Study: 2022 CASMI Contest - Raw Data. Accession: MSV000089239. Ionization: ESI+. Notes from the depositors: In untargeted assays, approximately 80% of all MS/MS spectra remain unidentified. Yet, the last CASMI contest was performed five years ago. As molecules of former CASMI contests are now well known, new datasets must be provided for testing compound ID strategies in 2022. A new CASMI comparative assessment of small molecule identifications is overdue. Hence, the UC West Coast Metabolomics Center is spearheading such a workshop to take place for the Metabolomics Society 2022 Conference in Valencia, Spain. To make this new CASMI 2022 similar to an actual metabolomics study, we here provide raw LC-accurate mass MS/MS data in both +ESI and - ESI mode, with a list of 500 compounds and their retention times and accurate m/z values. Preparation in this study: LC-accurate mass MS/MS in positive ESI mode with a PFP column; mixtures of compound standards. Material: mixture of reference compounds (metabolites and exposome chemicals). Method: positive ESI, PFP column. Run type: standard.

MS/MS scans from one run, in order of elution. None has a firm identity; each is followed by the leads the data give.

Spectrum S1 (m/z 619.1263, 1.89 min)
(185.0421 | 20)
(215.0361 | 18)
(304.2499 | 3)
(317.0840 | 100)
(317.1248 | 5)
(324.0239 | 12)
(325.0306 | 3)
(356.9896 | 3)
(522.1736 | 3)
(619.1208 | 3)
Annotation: Tentatively Quercetin 3-sambubioside, O=c1c(OC2OC(CO)C(O)C(O)C2OC2OCC(O)C(O)C2O)c(-c2ccc(O)c(O)c2)oc2cc(O)cc(O)c12 or a related isomer (C26H28O16, [M+Na]+). Class: Flavonoids.
Ranked candidates for C26H28O16 [M+Na]+: Quercetin 3-sambubioside, O=c1c(OC2OC(CO)C(O)C(O)C2OC2OCC(O)C(O)C2O)c(-c2ccc(O)c(O)c2)oc2cc(O)cc(O)c12, p=0.29; Quercetin-3-O-vicianoside, O=c1c(OC2OC(COC3OCC(O)C(O)C3O)C(O)C(O)C2O)c(-c2ccc(O)c(O)c2)oc2cc(O)cc(O)c12, p=0.05; something else, p=0.66
Annotated peaks: 185.0421 C6H10NaO5+; 317.0840 C11H18NaO9+; 324.0239 C15H9NaO7+•; 619.1208 precursor

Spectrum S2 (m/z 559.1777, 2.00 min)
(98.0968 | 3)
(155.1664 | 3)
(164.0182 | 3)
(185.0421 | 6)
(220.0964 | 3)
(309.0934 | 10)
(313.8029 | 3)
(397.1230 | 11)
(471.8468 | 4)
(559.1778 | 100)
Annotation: C26H32NaO12+; most likely C26H32O12 as [M+Na]+. No structure assigned.

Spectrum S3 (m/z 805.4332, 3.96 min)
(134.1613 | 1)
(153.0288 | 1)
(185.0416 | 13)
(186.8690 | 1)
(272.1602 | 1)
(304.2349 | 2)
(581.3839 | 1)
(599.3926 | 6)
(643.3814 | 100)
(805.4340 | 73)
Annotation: C41H66NaO14+; most likely C41H66O14 as [M+Na]+. No structure assigned.
Ranked candidates for C41H66O14 [M+Na]+: Ilekudinoside D, CC1CCC2(C(=O)OC3OC(CO)C(O)C(O)C3O)CCC3(C)C(=CCC4C5(C)CCC(OC6OCC(O)C(O)C6O)C(C)(CO)C5CCC43C)C2C1(C)O, p=0.09; CC1(C)CCC2(C(=O)OC3OC(CO)C(O)C(O)C3O)C(O)CC3(C)C(=CCC4C5(C)CCC(OC6OCC(O)C(O)C6O)C(C)(CO)C5CCC43C)C2C1, p=0.03; something else, p=0.88
Annotated peaks: 185.0416 C6H10NaO5+; 643.3814 C35H56NaO9+; 805.4340 precursor

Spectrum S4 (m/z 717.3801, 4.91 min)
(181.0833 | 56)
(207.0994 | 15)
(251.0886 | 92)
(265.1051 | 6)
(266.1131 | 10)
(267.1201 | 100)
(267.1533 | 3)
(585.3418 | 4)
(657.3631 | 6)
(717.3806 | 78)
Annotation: Ion formula probably C37H58NaO12+.
Annotated peaks: 181.0833 C8H14NaO3+; 207.0994 C10H16NaO3+; 251.0886 C11H16NaO5+; 265.1051 C12H18NaO5+; 267.1201 C12H20NaO5+; 585.3418 C34H49O8+; 657.3631 C37H53O10+ (loss of H5NaO2); 717.3806 precursor

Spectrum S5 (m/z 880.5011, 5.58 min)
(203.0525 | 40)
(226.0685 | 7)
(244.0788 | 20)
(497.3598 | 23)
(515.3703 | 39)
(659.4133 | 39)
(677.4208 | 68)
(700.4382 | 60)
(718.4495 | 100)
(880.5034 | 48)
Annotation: Precursor loses C6H10O5 to 718.4495, C6H12O6 to 700.4382, C8H13NO5 to 677.4208.

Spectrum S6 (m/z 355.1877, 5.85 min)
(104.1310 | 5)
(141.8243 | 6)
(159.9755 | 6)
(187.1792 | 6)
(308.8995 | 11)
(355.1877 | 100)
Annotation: Ion formula C20H28NaO4+; adduct and structure open. This ion alone may not settle the call.
